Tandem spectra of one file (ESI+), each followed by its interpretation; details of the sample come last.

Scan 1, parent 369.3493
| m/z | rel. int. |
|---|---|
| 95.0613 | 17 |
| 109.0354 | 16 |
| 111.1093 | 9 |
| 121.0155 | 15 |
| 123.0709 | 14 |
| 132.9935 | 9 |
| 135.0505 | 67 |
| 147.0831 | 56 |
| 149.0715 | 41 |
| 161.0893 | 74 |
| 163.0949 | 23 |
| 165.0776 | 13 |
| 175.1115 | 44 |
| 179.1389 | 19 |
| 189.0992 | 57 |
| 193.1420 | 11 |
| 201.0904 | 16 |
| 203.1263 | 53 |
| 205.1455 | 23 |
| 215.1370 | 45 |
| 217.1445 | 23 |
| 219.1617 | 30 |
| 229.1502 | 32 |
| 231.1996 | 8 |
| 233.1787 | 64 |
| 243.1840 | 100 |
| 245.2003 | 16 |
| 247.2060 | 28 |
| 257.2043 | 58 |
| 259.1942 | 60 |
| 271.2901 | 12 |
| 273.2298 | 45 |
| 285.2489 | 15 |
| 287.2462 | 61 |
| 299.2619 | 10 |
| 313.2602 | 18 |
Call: The ion is C27H45+. This scan alone may not settle the call. Some main peaks are unassigned, so the spectrum may be mixed. Elutes at 27.7 min.

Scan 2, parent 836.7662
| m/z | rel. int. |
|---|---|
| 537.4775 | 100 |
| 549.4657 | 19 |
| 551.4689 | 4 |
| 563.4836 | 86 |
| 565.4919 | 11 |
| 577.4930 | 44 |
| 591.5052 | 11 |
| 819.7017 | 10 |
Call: The ion is C52H102NO6+. This scan alone may not settle the call. Some main peaks are unassigned, so the spectrum may be mixed. Elutes at 27.6 min.

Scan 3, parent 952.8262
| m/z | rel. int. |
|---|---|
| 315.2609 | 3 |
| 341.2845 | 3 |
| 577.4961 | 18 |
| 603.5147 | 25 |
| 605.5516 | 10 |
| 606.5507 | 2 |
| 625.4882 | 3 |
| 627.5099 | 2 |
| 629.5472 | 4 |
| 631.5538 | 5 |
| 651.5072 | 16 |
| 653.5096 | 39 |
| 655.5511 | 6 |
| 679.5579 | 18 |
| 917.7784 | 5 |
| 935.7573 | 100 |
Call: The ion is C61H110NO6+. This scan alone may not settle the call. Some main peaks are unassigned, so the spectrum may be mixed. Elutes at 27.7 min.

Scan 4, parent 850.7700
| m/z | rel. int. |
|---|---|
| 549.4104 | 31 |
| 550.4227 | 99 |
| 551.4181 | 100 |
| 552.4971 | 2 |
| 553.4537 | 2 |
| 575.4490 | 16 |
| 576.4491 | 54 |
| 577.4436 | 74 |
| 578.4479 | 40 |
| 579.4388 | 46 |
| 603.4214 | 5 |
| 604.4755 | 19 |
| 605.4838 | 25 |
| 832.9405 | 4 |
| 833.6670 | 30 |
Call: Tentative composition C53H102NO6+. What was isolated is the M+2 isotope of that ion. Elutes at 27.4 min.

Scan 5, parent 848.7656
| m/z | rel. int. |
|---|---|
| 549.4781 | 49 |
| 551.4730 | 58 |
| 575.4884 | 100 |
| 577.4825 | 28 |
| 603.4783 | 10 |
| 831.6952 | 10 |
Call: Tentative composition C53H102NO6+. Likely class: Glycerolipids. Elutes at 27.6 min.
Fragment ions: 575.4884: C36H65NO4+•; 577.4825: C36H65O5+

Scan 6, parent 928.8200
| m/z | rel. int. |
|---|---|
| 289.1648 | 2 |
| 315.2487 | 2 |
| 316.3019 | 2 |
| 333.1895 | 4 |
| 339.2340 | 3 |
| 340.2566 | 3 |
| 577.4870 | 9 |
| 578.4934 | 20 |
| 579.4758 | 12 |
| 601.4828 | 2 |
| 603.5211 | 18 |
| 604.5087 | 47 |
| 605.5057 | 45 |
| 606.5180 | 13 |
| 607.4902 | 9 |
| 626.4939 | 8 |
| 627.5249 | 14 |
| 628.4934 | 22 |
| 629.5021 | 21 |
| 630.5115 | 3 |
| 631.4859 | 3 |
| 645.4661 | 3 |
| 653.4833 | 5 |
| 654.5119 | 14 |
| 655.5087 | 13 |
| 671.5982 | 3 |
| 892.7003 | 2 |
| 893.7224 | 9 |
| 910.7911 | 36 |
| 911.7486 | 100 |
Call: Tentative composition C59H108NO6+. What was isolated is the M+2 isotope of that ion. Elutes at 27.7 min.

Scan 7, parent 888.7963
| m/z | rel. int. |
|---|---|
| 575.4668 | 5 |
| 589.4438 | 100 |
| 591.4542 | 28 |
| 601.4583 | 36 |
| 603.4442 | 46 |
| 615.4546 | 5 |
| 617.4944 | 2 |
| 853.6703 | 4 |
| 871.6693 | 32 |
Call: Tentative composition C56H106NO6+. Some main peaks are unassigned, so the spectrum may be mixed. Elutes at 27.7 min.

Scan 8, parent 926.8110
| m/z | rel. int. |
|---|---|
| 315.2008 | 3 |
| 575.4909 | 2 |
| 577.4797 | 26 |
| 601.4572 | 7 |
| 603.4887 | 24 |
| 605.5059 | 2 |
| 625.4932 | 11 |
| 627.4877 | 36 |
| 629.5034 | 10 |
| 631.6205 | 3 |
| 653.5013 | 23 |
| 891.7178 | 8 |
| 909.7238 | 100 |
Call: The ion is C59H108NO6+. This scan alone may not settle the call. Some main peaks are unassigned, so the spectrum may be mixed. Elutes at 27.7 min.

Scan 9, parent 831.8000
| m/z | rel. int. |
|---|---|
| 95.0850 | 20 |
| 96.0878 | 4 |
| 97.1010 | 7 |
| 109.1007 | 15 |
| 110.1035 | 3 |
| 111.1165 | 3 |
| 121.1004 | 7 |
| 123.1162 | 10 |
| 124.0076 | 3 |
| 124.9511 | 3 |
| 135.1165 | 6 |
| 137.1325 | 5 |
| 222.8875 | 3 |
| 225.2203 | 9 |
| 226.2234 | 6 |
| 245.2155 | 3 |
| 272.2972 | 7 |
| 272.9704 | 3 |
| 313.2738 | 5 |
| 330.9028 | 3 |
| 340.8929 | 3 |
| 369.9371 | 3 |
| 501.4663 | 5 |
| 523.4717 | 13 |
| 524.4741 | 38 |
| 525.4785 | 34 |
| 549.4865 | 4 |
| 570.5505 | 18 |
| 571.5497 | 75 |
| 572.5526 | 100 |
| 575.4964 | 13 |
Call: Small ions: 135.1165 C10H15+, 123.1162 C9H15+, 121.1004 C9H13+, 109.1007 C8H13+, 97.1010 C7H13+, 95.0850 C7H11+. Elutes at 27.5 min.

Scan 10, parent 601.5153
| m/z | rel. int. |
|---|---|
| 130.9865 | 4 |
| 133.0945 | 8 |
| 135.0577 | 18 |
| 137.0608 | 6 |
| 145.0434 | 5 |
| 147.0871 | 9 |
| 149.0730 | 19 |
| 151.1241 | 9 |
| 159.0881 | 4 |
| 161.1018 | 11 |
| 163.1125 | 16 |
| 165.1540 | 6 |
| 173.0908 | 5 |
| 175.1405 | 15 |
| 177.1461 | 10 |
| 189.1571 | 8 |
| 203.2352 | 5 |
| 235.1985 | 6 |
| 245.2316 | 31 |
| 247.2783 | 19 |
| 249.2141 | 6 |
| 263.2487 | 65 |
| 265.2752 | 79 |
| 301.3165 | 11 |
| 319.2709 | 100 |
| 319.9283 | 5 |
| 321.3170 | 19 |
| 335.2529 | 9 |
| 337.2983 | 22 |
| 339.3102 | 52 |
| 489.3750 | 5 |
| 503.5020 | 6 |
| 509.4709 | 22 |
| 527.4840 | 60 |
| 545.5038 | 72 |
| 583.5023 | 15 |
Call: Tentative composition C39H69O4+. This scan alone may not settle the call. Some main peaks are unassigned, so the spectrum may be mixed. Elutes at 27.5 min.

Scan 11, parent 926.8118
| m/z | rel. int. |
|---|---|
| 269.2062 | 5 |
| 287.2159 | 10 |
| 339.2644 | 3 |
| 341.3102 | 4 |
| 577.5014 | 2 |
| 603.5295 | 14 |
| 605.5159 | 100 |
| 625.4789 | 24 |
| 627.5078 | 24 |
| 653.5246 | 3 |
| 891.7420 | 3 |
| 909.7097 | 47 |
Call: Tentative composition C59H108NO6+. Elutes at 27.8 min.

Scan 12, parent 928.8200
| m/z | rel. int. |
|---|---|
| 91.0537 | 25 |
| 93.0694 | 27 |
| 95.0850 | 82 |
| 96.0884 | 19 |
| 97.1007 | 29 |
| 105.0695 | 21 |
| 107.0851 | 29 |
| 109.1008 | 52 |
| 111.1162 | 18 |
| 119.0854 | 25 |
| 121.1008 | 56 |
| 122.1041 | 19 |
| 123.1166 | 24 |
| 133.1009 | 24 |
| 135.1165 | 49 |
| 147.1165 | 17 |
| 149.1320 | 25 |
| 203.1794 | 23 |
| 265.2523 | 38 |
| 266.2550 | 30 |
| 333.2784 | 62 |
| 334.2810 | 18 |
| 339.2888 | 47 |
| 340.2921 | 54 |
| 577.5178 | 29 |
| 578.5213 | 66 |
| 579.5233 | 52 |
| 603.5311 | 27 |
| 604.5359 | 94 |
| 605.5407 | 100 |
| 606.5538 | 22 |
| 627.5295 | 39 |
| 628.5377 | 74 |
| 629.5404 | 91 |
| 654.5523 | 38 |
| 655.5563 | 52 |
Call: The ion is C59H108NO6+. Likely class: Glycerolipids. What was isolated is the M+2 isotope of that ion. Elutes at 27.7 min.

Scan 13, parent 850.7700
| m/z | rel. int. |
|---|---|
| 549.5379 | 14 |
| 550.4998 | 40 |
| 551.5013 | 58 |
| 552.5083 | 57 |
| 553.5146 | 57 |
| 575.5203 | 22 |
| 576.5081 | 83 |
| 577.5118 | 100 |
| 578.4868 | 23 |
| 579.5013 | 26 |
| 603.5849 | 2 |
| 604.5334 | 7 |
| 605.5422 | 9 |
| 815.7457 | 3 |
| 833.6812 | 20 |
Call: Tentative composition C53H102NO6+. What was isolated is the M+2 isotope of that ion. Elutes at 27.6 min.

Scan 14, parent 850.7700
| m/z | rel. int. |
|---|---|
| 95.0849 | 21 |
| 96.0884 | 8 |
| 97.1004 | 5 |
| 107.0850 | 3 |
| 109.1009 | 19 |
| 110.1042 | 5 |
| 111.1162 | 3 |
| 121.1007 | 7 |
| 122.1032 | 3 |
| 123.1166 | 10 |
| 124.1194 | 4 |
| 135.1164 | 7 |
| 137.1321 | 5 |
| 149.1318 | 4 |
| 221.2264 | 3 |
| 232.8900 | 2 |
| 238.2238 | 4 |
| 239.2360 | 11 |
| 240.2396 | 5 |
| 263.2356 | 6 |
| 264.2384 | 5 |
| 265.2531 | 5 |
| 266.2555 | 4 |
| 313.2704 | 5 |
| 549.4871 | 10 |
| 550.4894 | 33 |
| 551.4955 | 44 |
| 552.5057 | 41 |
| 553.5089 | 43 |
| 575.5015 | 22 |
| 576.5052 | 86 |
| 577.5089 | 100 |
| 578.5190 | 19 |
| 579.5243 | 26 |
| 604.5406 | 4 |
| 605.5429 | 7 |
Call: Tentative composition C53H102NO6+. What was isolated is the M+2 isotope of that ion. Elutes at 27.6 min.

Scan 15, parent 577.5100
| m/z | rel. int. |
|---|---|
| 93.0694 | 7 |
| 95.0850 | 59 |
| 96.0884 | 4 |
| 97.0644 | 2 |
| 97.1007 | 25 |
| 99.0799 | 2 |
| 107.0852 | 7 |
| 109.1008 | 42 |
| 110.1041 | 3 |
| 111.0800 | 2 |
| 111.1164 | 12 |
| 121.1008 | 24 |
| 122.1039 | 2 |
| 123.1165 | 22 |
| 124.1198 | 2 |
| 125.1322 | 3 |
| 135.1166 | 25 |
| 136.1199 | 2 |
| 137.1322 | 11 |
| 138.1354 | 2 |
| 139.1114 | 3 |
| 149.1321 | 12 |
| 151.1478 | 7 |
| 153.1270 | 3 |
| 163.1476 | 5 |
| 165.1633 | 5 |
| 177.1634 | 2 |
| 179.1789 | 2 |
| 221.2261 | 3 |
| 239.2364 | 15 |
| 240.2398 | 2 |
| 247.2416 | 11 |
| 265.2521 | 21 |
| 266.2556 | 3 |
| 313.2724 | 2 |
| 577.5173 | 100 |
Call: Small ions: 165.1633 C12H21+, 163.1476 C12H19+, 153.1270 C10H17O+, 151.1478 C11H19+, 149.1321 C11H17+, 137.1322 C10H17+, 135.1166 C10H15+, 125.1322 C9H17+, 123.1165 C9H15+, 121.1008 C9H13+, 111.1164 C8H15+, 109.1008 C8H13+, 107.0852 C8H11+, 97.1007 C7H13+, 95.0850 C7H11+, 93.0694 C7H9+. Elutes at 27.5 min.

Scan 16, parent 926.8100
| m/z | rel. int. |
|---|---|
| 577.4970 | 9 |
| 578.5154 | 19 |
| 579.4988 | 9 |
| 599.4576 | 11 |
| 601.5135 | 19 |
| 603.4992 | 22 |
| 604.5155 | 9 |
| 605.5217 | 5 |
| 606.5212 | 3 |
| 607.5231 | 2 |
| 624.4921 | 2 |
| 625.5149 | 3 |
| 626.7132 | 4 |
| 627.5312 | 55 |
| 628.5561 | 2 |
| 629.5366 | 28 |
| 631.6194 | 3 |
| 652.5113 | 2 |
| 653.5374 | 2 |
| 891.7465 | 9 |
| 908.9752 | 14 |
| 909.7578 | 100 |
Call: The ion is C59H108NO6+. Elutes at 27.5 min.

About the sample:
Sample origin: Homo sapiens
Acquired on: LTQ Velos ETD
Preparation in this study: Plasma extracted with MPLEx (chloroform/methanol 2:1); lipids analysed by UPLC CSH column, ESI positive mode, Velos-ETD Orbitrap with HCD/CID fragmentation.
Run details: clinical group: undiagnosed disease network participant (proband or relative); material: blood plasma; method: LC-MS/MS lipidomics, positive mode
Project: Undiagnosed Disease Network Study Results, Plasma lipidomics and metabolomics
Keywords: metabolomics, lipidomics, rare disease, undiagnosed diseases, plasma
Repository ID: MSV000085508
